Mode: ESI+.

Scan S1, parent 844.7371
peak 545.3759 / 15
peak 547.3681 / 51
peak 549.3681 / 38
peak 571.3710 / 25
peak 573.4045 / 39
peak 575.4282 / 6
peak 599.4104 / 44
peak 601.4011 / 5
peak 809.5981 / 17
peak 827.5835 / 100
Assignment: Ion formula probably C53H98NO6+. Some main peaks are unassigned, so the spectrum may be mixed. Retention time: 26.7 min.

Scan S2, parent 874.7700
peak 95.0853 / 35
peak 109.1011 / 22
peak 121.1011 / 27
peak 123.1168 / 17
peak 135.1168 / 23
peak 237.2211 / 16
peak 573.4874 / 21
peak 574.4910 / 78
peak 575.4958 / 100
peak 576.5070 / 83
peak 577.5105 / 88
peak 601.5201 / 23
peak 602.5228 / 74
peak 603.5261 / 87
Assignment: Fragments with one fitting formula: 135.1168 C10H15+, 123.1168 C9H15+, 121.1011 C9H13+, 109.1011 C8H13+, 95.0853 C7H11+. No formula scored well. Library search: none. Retention time: 27.1 min.

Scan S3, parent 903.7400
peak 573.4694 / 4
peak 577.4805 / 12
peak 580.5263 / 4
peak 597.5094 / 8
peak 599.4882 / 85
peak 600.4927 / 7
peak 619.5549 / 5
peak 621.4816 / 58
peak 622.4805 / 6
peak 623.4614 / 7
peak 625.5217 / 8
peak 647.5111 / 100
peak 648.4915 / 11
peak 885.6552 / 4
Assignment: Ion formula C57H100NaO6+; adduct and structure open. This scan alone may not settle the call. Some main peaks are unassigned, so the spectrum may be mixed. Retention time: 27.5 min.

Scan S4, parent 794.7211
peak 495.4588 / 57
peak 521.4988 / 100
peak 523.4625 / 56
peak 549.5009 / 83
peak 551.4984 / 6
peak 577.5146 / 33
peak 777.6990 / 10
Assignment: Ion formula probably C49H96NO6+. Retention time: 27.0 min.

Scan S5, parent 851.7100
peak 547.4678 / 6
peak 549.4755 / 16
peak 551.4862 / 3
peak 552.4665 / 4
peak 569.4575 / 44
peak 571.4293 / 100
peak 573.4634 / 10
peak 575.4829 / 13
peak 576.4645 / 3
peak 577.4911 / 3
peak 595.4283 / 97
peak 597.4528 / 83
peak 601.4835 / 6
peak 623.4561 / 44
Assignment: Ion formula C53H96NaO6+; adduct and structure open. Another ion of the same compound would help confirm this. Retention time: 27.1 min.

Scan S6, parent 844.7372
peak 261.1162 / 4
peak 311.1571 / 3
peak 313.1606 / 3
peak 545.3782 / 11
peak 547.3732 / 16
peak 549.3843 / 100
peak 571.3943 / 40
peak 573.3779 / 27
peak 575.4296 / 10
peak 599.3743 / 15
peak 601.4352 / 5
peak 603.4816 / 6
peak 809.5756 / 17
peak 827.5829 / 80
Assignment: Ion formula probably C53H98NO6+. Some main peaks are unassigned, so the spectrum may be mixed. Retention time: 26.9 min.

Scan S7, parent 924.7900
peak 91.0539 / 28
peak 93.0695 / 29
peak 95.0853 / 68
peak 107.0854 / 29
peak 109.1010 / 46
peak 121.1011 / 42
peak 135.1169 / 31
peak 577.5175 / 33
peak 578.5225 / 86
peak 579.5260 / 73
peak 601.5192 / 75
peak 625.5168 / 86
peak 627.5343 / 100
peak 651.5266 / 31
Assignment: Ion formula probably C59H104NO6+. Retention time: 27.3 min.

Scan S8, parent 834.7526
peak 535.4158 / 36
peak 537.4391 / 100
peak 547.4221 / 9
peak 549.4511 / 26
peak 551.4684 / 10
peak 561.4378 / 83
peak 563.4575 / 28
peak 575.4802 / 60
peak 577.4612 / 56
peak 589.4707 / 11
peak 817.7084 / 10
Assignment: Ion formula C52H100NO6+; adduct and structure open. This scan alone may not settle the call. Some main peaks are unassigned, so the spectrum may be mixed. Retention time: 27.5 min.

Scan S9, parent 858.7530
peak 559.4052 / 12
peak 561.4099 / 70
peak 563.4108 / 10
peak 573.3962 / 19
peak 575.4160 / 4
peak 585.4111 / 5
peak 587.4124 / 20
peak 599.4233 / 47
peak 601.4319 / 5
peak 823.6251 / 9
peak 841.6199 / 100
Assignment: Ion formula C54H100NO6+; adduct and structure open. This scan alone may not settle the call. Some main peaks are unassigned, so the spectrum may be mixed. Retention time: 26.9 min.

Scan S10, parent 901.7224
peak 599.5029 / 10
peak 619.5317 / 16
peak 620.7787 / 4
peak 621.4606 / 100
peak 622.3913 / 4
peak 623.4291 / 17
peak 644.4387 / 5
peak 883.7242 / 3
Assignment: Ion formula C57H98NaO6+; adduct and structure open. This scan alone may not settle the call. Some main peaks are unassigned, so the spectrum may be mixed. Retention time: 26.8 min.

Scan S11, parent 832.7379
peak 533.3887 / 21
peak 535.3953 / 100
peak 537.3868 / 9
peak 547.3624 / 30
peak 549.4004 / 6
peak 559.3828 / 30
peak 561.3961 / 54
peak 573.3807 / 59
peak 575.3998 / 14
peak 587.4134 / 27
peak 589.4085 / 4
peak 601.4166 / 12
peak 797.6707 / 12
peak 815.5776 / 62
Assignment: Ion formula probably C52H98NO6+. This scan alone may not settle the call. Some main peaks are unassigned, so the spectrum may be mixed. Retention time: 26.9 min.

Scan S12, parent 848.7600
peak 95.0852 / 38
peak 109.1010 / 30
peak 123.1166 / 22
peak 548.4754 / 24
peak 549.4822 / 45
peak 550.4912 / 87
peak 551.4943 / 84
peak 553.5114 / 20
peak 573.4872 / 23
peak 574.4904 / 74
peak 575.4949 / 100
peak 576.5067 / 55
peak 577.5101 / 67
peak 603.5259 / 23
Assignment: Ion formula C53H100NO6+; adduct and structure open. What was isolated is the M+2 isotope of that ion. Retention time: 27.2 min.

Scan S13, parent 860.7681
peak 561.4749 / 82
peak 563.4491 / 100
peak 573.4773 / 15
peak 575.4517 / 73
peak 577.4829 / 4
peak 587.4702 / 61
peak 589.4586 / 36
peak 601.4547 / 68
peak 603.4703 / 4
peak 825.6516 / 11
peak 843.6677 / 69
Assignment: Ion formula probably C54H102NO6+. This scan alone may not settle the call. Retention time: 27.3 min.

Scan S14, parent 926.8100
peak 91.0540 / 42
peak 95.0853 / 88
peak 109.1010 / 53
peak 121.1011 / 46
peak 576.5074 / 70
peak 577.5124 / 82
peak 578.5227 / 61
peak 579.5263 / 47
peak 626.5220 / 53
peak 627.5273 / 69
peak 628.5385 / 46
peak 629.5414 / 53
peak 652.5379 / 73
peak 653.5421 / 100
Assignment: Ion formula probably C59H106NO6+. What was isolated is the M+2 isotope of that ion. Estimated probability 0.90. Retention time: 27.4 min.

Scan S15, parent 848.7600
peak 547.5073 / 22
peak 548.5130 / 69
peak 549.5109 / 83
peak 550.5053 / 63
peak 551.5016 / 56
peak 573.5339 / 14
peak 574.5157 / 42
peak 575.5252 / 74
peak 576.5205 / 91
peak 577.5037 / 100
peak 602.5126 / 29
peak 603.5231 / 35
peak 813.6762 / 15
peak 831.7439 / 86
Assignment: Ion formula probably C53H100NO6+. What was isolated is the M+2 isotope of that ion. Estimated probability 0.62. Retention time: 27.1 min.

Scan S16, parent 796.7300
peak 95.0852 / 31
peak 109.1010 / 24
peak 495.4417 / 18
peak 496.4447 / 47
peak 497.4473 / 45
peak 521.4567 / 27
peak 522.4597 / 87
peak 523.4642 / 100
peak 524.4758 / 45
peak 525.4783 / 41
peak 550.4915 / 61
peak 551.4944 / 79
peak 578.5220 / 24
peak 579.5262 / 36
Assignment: Fragments with one fitting formula: 109.1010 C8H13+, 95.0852 C7H11+. No formula scored well. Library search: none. Retention time: 27.1 min.

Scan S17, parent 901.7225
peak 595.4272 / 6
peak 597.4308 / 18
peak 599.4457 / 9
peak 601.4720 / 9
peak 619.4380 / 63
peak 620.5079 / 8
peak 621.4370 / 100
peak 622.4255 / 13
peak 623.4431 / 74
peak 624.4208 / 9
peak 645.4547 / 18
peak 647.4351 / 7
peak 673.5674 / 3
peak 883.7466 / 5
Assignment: Ion formula C57H98NaO6+; adduct and structure open. This scan alone may not settle the call. Some main peaks are unassigned, so the spectrum may be mixed. Retention time: 26.9 min.

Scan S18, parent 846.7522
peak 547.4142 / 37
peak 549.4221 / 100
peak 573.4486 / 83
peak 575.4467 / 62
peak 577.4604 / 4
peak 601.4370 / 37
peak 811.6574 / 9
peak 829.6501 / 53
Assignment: Ion formula C53H100NO6+; adduct and structure open. This scan alone may not settle the call. Some main peaks are unassigned, so the spectrum may be mixed. Retention time: 27.2 min.

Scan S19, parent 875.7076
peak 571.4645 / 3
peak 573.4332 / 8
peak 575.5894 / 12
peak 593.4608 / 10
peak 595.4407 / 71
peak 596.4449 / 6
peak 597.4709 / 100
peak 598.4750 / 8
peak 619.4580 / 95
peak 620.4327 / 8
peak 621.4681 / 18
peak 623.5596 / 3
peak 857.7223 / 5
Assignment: Ion formula C55H96NaO6+; adduct and structure open. This scan alone may not settle the call. Some main peaks are unassigned, so the spectrum may be mixed. Retention time: 26.9 min.

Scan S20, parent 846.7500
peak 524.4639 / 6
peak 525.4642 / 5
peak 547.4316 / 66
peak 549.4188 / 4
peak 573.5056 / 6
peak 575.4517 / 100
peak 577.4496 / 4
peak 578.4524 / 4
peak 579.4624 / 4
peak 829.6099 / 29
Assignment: Ion formula probably C53H100NO6+. This scan alone may not settle the call. Retention time: 27.0 min.

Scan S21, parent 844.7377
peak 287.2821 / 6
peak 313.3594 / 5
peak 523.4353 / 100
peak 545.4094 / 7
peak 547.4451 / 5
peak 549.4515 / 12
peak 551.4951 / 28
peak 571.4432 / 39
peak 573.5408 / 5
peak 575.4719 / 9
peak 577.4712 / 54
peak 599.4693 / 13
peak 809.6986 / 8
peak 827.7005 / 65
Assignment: Ion formula probably C53H98NO6+. Estimated probability 0.88. Retention time: 27.0 min.
Annotated peaks: 809.6986: C53H93O5+ loss of H2O + NH3; 577.4712: C35H63NO5+•; 549.4515: C34H61O5+; 523.4353: C32H59O5+

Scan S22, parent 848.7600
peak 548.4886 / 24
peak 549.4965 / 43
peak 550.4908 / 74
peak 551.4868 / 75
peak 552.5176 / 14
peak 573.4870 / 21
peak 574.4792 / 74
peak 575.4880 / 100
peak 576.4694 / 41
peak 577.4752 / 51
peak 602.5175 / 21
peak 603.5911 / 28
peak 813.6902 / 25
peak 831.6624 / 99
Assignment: Ion formula C53H100NO6+; adduct and structure open. What was isolated is the M+2 isotope of that ion. Retention time: 27.2 min.

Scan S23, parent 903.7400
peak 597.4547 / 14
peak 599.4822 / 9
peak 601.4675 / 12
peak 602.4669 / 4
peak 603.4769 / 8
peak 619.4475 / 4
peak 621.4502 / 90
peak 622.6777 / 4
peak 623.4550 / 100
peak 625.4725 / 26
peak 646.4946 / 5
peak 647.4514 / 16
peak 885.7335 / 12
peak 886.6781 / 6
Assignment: Ion formula C57H100NaO6+; adduct and structure open. This scan alone may not settle the call. Retention time: 27.3 min.

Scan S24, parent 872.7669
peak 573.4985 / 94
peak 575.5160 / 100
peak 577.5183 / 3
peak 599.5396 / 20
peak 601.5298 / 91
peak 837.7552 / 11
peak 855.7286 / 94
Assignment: Ion formula C55H102NO6+; adduct and structure open. This scan alone may not settle the call. Retention time: 27.1 min.

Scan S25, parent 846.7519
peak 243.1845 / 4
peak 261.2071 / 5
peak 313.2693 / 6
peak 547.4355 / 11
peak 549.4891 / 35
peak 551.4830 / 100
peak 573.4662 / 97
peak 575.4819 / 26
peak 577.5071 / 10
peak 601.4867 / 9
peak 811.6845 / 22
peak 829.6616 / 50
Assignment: Ion formula probably C53H100NO6+. Some main peaks are unassigned, so the spectrum may be mixed. Retention time: 27.3 min.

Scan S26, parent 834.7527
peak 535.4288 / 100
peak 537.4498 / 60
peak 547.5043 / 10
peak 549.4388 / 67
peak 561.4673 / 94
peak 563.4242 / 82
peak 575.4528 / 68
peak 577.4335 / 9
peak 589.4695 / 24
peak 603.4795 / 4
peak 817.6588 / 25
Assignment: Ion formula probably C52H100NO6+. Some main peaks are unassigned, so the spectrum may be mixed. Retention time: 27.3 min.

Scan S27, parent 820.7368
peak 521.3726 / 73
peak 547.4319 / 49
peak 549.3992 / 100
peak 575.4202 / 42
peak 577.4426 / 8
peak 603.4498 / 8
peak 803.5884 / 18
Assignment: Ion formula probably C51H98NO6+. Some main peaks are unassigned, so the spectrum may be mixed. Retention time: 27.0 min.

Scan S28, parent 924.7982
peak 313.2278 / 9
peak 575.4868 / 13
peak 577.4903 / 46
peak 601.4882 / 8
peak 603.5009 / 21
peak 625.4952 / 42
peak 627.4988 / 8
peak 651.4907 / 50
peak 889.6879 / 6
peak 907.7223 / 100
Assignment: Ion formula probably C59H106NO6+. Some main peaks are unassigned, so the spectrum may be mixed. Retention time: 27.4 min.

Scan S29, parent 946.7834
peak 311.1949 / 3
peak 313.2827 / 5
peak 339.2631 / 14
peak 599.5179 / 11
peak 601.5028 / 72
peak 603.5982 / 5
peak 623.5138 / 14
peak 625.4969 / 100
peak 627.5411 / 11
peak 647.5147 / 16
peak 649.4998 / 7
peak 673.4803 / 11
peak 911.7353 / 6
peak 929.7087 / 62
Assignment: Ion formula probably C61H104NO6+. Some main peaks are unassigned, so the spectrum may be mixed. Retention time: 27.0 min.

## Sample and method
Source: Homo sapiens
Instrument: LTQ Velos ETD
Preparation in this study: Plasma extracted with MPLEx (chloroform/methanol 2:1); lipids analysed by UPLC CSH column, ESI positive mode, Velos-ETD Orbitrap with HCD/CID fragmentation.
Material: blood plasma
Method: LC-MS/MS lipidomics, positive mode
Clinical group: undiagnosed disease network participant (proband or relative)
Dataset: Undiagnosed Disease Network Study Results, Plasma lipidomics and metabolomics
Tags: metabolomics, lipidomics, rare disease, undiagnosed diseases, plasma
